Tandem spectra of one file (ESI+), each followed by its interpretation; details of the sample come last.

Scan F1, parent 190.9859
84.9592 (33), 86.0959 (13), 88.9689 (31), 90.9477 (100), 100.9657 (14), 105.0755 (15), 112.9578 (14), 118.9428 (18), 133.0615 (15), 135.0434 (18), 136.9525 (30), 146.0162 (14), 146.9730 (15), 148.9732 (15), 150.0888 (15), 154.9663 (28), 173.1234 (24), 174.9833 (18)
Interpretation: Unassigned. Observed at 20 s.

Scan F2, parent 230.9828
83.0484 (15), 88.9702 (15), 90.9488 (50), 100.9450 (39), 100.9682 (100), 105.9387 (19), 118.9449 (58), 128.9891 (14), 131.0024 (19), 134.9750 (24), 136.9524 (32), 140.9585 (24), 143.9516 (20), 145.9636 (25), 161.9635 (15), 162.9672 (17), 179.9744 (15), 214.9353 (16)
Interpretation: Reads as inorganic or metal-containing ion. This scan alone may not settle the call. Estimated probability 0.78. Observed at 29 s.

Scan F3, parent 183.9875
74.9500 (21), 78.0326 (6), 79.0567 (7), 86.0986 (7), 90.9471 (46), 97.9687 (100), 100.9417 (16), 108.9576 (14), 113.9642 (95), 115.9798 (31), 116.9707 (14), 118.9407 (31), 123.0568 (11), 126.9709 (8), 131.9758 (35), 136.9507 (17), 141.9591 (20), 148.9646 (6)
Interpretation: Reads as inorganic or metal-containing ion. Estimated probability 0.80. Observed at 31 s.

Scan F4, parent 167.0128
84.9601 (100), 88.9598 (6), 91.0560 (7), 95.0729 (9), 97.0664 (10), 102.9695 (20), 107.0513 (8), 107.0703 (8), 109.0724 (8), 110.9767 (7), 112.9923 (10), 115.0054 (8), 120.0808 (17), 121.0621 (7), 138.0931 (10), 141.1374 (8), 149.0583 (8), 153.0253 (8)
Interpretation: Probably not a sample metabolite as such: calcium adduct ion, CaC5H7N2O2+. This scan alone may not settle the call. Estimated probability 0.87. Observed at 47 s.

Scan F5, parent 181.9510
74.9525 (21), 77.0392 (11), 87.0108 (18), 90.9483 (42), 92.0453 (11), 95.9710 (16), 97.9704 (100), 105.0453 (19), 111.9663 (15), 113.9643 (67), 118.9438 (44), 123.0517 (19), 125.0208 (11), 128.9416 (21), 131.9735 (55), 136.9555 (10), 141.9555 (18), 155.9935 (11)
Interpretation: No confident match or formula. Observed at 54 s.

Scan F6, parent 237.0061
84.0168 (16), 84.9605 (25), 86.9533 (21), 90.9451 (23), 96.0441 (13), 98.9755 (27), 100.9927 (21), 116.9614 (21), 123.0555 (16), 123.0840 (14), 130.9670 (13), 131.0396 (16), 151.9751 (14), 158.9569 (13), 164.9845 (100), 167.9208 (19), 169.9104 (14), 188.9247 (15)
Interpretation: Unassigned. Observed at 61 s.

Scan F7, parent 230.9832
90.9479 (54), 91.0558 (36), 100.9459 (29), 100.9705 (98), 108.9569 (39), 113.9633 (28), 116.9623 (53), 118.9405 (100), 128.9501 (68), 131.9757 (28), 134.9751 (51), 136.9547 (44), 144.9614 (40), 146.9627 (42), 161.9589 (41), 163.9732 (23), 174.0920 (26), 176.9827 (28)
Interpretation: No confident match or formula. Observed at 62 s.

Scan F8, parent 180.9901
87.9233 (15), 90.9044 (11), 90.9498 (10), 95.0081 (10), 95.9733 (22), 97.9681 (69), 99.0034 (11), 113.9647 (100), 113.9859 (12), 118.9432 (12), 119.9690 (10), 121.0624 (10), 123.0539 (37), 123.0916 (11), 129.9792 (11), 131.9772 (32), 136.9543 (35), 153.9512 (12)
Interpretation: Reads as inorganic or metal-containing ion. This scan alone may not settle the call. Estimated probability 0.78. Observed at 70 s.

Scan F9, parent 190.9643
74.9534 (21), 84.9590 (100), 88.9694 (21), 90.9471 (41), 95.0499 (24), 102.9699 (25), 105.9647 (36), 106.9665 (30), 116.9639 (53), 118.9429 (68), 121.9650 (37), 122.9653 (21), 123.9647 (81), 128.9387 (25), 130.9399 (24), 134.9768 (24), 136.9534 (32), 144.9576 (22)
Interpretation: Reads as inorganic or metal-containing ion. This scan alone may not settle the call. Estimated probability 0.78. Observed at 89 s.

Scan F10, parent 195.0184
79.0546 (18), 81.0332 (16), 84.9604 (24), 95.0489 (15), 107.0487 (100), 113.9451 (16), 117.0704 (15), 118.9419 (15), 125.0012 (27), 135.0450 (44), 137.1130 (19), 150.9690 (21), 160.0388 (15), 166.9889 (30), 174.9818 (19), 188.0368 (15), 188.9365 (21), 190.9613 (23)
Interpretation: No confident match or formula. Observed at 111 s.

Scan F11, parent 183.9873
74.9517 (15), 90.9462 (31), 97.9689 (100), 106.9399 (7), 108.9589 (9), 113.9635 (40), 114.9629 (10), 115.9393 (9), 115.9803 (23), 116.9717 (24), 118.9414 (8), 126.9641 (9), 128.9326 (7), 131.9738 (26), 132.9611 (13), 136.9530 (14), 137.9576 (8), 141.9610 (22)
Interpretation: Reads as inorganic or metal-containing ion. This scan alone may not settle the call. Estimated probability 0.78. Observed at 136 s.

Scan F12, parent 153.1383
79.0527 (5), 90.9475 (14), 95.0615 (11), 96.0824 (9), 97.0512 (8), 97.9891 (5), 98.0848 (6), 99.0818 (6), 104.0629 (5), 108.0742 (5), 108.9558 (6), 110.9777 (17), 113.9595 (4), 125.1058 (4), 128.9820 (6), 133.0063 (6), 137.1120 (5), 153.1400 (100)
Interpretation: Tentative composition C9H17N2+. Observed at 140 s.

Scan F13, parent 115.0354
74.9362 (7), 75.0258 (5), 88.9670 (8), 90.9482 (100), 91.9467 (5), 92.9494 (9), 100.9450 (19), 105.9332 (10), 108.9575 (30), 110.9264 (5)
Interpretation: Reads as inorganic or metal-containing ion. Estimated probability 0.80. Observed at 141 s.

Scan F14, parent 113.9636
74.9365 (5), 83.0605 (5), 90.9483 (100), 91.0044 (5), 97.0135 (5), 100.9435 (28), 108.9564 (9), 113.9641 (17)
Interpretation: Reads as inorganic or metal-containing ion. Estimated probability 0.80. Observed at 143 s.

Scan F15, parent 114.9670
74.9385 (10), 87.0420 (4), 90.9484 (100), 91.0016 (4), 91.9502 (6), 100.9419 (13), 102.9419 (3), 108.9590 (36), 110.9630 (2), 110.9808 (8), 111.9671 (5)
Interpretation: Reads as inorganic or metal-containing ion. Estimated probability 0.80. Observed at 146 s.

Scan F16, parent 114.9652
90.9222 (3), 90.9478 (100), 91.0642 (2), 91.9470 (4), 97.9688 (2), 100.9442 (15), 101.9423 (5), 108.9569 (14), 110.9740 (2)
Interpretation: Reads as inorganic or metal-containing ion. Estimated probability 0.80. Observed at 150 s.

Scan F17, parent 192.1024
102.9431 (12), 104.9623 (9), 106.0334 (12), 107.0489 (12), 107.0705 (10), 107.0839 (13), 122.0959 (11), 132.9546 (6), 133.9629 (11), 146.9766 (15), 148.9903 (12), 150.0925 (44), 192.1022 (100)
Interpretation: Tentative composition C11H14NO2+. Observed at 151 s.

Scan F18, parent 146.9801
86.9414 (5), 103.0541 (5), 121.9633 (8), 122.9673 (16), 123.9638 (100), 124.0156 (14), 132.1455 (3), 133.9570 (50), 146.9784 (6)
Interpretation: Reads as inorganic or metal-containing ion. Estimated probability 0.80. Observed at 177 s.

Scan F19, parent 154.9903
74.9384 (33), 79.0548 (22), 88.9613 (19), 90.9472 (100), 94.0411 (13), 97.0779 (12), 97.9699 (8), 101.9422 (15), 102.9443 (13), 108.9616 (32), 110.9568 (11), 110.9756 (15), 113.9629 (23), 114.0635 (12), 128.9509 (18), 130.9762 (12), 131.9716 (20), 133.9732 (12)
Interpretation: Reads as inorganic or metal-containing ion. This scan alone may not settle the call. Estimated probability 0.60. Observed at 197 s.

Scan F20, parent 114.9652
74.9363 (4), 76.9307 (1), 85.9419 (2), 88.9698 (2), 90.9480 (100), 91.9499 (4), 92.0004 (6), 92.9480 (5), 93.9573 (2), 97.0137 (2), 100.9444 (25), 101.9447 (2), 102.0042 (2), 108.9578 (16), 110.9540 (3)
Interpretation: Reads as inorganic or metal-containing ion. Estimated probability 0.80. Observed at 200 s.

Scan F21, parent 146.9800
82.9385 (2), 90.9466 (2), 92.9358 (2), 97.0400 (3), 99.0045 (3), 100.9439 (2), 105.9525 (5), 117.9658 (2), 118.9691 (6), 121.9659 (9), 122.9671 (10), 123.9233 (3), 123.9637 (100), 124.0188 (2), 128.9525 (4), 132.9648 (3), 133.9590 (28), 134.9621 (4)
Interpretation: Reads as inorganic or metal-containing ion. Estimated probability 0.80. Observed at 209 s.

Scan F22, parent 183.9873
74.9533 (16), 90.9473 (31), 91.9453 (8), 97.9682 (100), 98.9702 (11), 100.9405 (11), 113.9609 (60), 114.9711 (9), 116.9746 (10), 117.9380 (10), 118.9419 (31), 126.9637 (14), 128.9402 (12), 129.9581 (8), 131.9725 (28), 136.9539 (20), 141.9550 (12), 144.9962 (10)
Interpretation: Reads as inorganic or metal-containing ion. This scan alone may not settle the call. Estimated probability 0.78. Observed at 212 s.

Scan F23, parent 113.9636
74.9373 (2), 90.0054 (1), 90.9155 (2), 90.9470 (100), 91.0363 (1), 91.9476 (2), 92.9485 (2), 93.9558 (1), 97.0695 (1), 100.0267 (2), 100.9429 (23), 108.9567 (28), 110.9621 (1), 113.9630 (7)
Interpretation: Reads as inorganic or metal-containing ion. Estimated probability 0.80. Observed at 213 s.

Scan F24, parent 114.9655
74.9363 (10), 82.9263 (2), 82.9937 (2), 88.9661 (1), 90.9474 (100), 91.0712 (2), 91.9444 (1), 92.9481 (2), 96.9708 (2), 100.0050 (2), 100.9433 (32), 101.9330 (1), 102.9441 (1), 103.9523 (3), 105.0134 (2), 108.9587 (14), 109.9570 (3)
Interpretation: Reads as inorganic or metal-containing ion. Estimated probability 0.80. Observed at 220 s.

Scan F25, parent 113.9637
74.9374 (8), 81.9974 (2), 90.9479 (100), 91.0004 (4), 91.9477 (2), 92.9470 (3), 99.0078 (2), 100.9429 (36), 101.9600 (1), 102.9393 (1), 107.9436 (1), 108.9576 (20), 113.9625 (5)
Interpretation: Reads as inorganic or metal-containing ion. Estimated probability 0.80. Observed at 246 s.

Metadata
Mass spectrometer: maXis
Sample metadata: run type: blank
Study: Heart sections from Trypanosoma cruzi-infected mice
